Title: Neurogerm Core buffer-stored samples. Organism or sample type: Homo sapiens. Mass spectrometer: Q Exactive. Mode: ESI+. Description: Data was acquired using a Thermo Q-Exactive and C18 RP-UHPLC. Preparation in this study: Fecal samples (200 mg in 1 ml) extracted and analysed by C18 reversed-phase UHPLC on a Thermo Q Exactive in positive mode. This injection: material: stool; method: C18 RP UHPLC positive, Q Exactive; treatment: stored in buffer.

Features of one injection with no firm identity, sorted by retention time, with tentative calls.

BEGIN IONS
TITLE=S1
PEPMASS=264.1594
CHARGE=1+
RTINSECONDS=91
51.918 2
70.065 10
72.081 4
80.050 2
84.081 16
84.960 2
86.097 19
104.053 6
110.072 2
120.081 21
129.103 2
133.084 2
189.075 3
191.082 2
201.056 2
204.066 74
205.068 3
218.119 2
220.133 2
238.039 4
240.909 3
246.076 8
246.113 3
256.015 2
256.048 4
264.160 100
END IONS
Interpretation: Tentative composition C15H22NO3+.

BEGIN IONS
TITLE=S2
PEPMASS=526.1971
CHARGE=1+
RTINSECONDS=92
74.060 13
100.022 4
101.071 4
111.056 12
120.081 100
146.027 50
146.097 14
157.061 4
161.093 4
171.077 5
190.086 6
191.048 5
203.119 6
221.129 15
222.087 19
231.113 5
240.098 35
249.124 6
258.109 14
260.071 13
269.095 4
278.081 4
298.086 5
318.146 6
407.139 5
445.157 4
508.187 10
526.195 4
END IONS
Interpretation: Small ions: 146.097 C10H12N+, 120.081 C8H10N+, 111.056 C5H7N2O+, 74.060 C3H8NO+.

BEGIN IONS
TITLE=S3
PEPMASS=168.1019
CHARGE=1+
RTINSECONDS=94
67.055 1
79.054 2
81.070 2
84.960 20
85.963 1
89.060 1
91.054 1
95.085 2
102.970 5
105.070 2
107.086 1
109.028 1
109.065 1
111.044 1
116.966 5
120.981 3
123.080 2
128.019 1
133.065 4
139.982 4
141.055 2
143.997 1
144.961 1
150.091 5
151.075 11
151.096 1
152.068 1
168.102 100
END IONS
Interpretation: Composition C9H14NO2+; not identified further.

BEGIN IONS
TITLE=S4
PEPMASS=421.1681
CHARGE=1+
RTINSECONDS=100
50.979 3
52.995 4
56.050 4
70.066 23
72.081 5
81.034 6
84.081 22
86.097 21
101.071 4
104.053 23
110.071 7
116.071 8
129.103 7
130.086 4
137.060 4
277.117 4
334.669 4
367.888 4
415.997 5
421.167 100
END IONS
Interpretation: Small ions: 130.086 C6H12NO2+, 129.103 C6H13N2O+, 116.071 C5H10NO2+, 110.071 C5H8N3+, 101.071 C4H9N2O+, 86.097 C5H12N+, 84.081 C5H10N+, 81.034 C5H5O+, 72.081 C4H10N+, 70.066 C4H8N+, 56.050 C3H6N+.

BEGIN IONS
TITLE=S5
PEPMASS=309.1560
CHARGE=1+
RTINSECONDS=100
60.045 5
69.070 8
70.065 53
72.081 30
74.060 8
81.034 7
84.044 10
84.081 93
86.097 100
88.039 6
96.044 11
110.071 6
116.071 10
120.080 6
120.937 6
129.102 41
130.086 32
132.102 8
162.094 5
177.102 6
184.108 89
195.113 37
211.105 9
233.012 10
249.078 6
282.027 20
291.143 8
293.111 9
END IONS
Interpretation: Formula candidates: C14H21N4O4+, score 0.77. If right, neutral C14H20N4O4, [M+H]+. Assuming C14H21N4O4+: fragment formulas: 195.113 C10H15N2O2+, 184.108 C8H14N3O2+, 177.102 C10H13N2O+, 132.102 C6H14NO2+, 130.086 C6H12NO2+, 129.102 C6H13N2O+, 120.080 C8H10N+, 116.071 C5H10NO2+, 110.071 C5H8N3+, 96.044 C5H6NO+, 88.039 C3H6NO2+, 86.097 C5H12N+, 84.081 C5H10N+, 84.044 C4H6NO+, 81.034 C5H5O+, 74.060 C3H8NO+, 72.081 C4H10N+, 70.065 C4H8N+, 69.070 C5H9+, 60.045 C2H6NO+.

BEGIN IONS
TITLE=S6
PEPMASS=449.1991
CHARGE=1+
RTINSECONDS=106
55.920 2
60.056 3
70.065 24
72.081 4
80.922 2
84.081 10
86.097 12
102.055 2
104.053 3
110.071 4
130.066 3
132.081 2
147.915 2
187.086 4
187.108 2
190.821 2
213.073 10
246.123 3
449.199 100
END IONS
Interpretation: Small ions: 132.081 C9H10N+, 110.071 C5H8N3+, 102.055 C4H8NO2+, 86.097 C5H12N+, 84.081 C5H10N+, 72.081 C4H10N+, 70.065 C4H8N+.

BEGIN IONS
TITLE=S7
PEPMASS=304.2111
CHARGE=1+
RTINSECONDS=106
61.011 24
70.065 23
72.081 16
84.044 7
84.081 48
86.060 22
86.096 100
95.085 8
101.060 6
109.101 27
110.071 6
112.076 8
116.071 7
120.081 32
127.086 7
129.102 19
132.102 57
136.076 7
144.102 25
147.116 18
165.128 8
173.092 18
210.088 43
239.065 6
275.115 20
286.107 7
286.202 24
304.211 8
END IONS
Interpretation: Tentative composition C15H30NO5+.
Peak formulas, by exact mass: 70.065 C4H8N+; 72.081 C4H10N+; 84.044 C4H6NO+; 84.081 C5H10N+; 86.060 C4H8NO+; 86.096 C5H12N+; 95.085 C7H11+; 101.060 C5H9O2+; 109.101 C8H13+; 112.076 C6H10NO+; 116.071 C5H10NO2+; 120.081 C8H10N+; 132.102 C6H14NO2+; 136.076 C8H10NO+; 144.102 C7H14NO2+; 147.116 C11H15+; 165.128 C11H17O+; 286.202 C15H28NO4+ loss of H2O; 304.211 precursor

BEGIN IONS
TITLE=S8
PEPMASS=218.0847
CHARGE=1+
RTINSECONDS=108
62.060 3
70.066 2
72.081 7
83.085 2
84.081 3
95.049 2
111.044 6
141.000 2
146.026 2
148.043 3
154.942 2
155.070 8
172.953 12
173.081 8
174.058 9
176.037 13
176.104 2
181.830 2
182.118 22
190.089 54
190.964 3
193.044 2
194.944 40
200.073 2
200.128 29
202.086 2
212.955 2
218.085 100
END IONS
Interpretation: Neutral losses: CO to 190.089, C3H6 to 176.037. Small ions: 155.070 C8H11O3+, 111.044 C6H7O2+, 84.081 C5H10N+, 72.081 C4H10N+, 62.060 C2H8NO+.

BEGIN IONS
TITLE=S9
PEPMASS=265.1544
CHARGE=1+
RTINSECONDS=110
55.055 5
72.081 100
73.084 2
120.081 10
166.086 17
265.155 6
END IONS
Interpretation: Likely Valylphenylalanine, CC(C)C(N)C(=O)NC(Cc1ccccc1)C(=O)O or a close isomer (C14H20N2O3, [M+H]+). Likely class: Carboxylic acids and derivatives.
Peak formulas, by exact mass: 55.055 C4H7+; 72.081 C4H10N+; 120.081 C8H10N+; 166.086 C9H12NO2+ loss of C5H9NO; 265.155 precursor
Candidates for C14H20N2O3 [M+H]+, with the chance of each: Valylphenylalanine, CC(C)C(N)C(=O)NC(Cc1ccccc1)C(=O)O, p=0.77; none of these, p=0.23

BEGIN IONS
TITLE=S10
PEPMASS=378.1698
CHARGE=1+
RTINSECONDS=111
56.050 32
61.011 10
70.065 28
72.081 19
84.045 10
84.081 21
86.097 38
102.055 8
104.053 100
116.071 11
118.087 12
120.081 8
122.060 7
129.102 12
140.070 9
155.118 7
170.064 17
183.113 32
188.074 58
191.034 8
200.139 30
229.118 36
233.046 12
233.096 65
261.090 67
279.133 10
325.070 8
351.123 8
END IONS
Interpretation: Formula candidates: C15H28N3O6S+, score 0.09. Small ions: 155.118 C8H15N2O+, 140.070 C7H10NO2+, 122.060 C7H8NO+, 120.081 C8H10N+, 118.087 C5H12NO2+, 116.071 C5H10NO2+, 102.055 C4H8NO2+, 86.097 C5H12N+, 84.081 C5H10N+, 84.045 C4H6NO+, 72.081 C4H10N+, 70.065 C4H8N+, 56.050 C3H6N+.

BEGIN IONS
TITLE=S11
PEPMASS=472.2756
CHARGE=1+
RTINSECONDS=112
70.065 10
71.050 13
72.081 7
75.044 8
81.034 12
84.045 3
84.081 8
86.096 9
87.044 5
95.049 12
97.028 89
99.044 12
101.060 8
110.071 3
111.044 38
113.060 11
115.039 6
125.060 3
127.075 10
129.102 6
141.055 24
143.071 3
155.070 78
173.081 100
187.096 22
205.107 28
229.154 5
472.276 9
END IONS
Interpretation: [M+NH4]+ of C20H38O11; a weak lead is COCC1OC(OC2C(OC)OC(COC)C(OC)C2OC)C(OC)C(OC)C1OC or something close to it. Likely class: Organooxygen compounds.
Peak formulas, by exact mass: 71.050 C4H7O+; 75.044 C3H7O2+; 81.034 C5H5O+; 87.044 C4H7O2+; 95.049 C6H7O+; 97.028 C5H5O2+; 99.044 C5H7O2+; 101.060 C5H9O2+; 111.044 C6H7O2+; 113.060 C6H9O2+; 115.039 C5H7O3+; 127.075 C7H11O2+; 141.055 C7H9O3+; 155.070 C8H11O3+; 173.081 C8H13O4+; 187.096 C9H15O4+; 205.107 C9H17O5+; 472.276 precursor
Candidates for C20H38O11 [M+NH4]+, with the chance of each: COCC1OC(OC2(COC)OC(COC)C(OC)C2OC)C(OC)C(OC)C1OC, p=0.09; Methyl cellulose, COCC1OC(OC2C(COC)OC(OC)C(OC)C2OC)C(OC)C(OC)C1OC, p=0.09; COCC1OC(OC2C(OC)OC(COC)C(OC)C2OC)C(OC)C(OC)C1OC, p=0.04; COCC1OC(OCC2OC(COC)(OC)C(OC)C2OC)C(OC)C(OC)C1OC, p=0.03; none of these, p=0.75

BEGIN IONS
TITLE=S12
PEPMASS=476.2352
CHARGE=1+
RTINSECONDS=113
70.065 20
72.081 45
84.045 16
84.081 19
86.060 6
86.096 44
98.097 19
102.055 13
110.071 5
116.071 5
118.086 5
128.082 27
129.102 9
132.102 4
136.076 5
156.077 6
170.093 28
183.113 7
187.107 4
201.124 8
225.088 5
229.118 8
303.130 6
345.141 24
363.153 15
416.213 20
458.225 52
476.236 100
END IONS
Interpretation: Formula candidates: C19H34N5O9+, score 0.18. Neutral losses: H2O to 458.225, C2H4O2 to 416.213. Small ions: 170.093 C7H12N3O2+, 156.077 C6H10N3O2+, 136.076 C8H10NO+, 132.102 C6H14NO2+, 129.102 C6H13N2O+, 128.082 C5H10N3O+, 118.086 C5H12NO2+, 116.071 C5H10NO2+, 110.071 C5H8N3+, 102.055 C4H8NO2+, 98.097 C6H12N+, 86.096 C5H12N+, 86.060 C4H8NO+, 84.081 C5H10N+, 84.045 C4H6NO+, 72.081 C4H10N+, 70.065 C4H8N+.

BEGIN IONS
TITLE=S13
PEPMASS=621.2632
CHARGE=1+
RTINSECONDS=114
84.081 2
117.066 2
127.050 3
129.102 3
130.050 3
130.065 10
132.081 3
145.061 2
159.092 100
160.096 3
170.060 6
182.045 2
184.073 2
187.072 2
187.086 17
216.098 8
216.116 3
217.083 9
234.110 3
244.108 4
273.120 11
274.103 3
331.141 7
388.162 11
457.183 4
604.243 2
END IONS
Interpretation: Small ions: 159.092 C10H11N2+, 130.065 C9H8N+.

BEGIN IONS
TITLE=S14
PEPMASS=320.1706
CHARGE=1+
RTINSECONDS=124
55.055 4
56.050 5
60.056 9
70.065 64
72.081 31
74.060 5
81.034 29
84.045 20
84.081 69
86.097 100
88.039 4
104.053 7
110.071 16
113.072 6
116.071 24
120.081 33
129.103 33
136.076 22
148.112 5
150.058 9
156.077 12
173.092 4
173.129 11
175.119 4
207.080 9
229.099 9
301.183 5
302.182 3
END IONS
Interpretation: Small ions: 129.103 C6H13N2O+, 120.081 C8H10N+, 116.071 C5H10NO2+, 110.071 C5H8N3+, 86.097 C5H12N+, 84.081 C5H10N+, 84.045 C4H6NO+, 81.034 C5H5O+, 74.060 C3H8NO+, 72.081 C4H10N+, 70.065 C4H8N+, 56.050 C3H6N+.

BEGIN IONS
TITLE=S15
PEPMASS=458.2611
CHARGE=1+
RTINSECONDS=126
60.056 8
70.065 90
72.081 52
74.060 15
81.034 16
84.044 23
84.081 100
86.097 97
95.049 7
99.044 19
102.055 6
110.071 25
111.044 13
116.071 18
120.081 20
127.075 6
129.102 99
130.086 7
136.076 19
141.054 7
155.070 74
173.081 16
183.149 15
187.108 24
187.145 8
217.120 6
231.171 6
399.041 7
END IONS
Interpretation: Tentative composition C20H36N5O7+. This ion alone may not settle the call.
Peak formulas, by exact mass: 70.065 C4H8N+; 72.081 C4H10N+; 74.060 C3H8NO+; 81.034 C5H5O+; 84.044 C4H6NO+; 84.081 C5H10N+; 86.097 C5H12N+; 95.049 C6H7O+; 99.044 C5H7O2+; 102.055 C4H8NO2+; 110.071 C5H8N3+; 111.044 C6H7O2+; 116.071 C5H10NO2+; 120.081 C8H10N+; 127.075 C7H11O2+; 129.102 C6H13N2O+; 130.086 C6H12NO2+; 136.076 C8H10NO+; 141.054 C7H9O3+; 155.070 C8H11O3+; 173.081 C8H13O4+; 183.149 C10H19N2O+; 187.108 C8H15N2O3+; 187.145 C9H19N2O2+; 231.171 C11H23N2O3+

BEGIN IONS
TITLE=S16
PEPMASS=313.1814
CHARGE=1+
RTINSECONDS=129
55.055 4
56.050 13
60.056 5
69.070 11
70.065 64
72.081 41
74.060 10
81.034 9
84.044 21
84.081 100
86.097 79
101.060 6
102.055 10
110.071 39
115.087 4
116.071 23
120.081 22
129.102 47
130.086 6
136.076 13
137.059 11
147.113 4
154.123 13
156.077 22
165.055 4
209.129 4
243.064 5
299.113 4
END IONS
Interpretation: Small ions: 110.071 C5H8N3+, 102.055 C4H8NO2+, 101.060 C5H9O2+, 86.097 C5H12N+, 84.081 C5H10N+, 84.044 C4H6NO+, 81.034 C5H5O+, 74.060 C3H8NO+, 72.081 C4H10N+, 70.065 C4H8N+, 69.070 C5H9+, 56.050 C3H6N+.

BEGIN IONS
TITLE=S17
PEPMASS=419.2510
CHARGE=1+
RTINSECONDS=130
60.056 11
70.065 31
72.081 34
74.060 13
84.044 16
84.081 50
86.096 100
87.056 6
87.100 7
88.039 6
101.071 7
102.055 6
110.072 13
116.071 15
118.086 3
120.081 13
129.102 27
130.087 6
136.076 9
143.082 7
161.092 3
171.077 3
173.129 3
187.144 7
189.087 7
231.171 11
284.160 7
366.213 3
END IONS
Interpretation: Small ions: 143.082 C6H11N2O2+, 136.076 C8H10NO+, 130.087 C6H12NO2+, 129.102 C6H13N2O+, 120.081 C8H10N+, 116.071 C5H10NO2+, 102.055 C4H8NO2+, 101.071 C4H9N2O+, 88.039 C3H6NO2+, 87.056 C3H7N2O+, 86.096 C5H12N+, 84.081 C5H10N+, 84.044 C4H6NO+, 74.060 C3H8NO+, 72.081 C4H10N+, 70.065 C4H8N+.

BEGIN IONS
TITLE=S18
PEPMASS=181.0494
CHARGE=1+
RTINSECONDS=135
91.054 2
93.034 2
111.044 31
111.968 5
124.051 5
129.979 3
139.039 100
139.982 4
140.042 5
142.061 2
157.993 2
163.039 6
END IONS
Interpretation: Ion C9H9O4+, likely [M+H]+ of C9H8O4; structure open.
Peak formulas, by exact mass: 111.044 C6H7O2+ loss of C3H2O2; 139.039 C7H7O3+ loss of C2H2O; 163.039 C9H7O3+ loss of H2O

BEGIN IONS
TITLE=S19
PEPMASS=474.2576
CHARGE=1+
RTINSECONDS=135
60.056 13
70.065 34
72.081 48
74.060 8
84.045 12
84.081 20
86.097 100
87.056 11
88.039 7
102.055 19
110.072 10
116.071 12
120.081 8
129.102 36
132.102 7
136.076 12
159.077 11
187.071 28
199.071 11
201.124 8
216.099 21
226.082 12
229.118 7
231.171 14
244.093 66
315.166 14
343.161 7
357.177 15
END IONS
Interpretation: Formula candidates: C23H37N3NaO6+, score 0.13. Small ions: 159.077 C6H11N2O3+, 136.076 C8H10NO+, 132.102 C6H14NO2+, 129.102 C6H13N2O+, 120.081 C8H10N+, 116.071 C5H10NO2+, 102.055 C4H8NO2+, 88.039 C3H6NO2+, 87.056 C3H7N2O+, 86.097 C5H12N+, 84.081 C5H10N+, 84.045 C4H6NO+, 74.060 C3H8NO+, 72.081 C4H10N+, 70.065 C4H8N+.
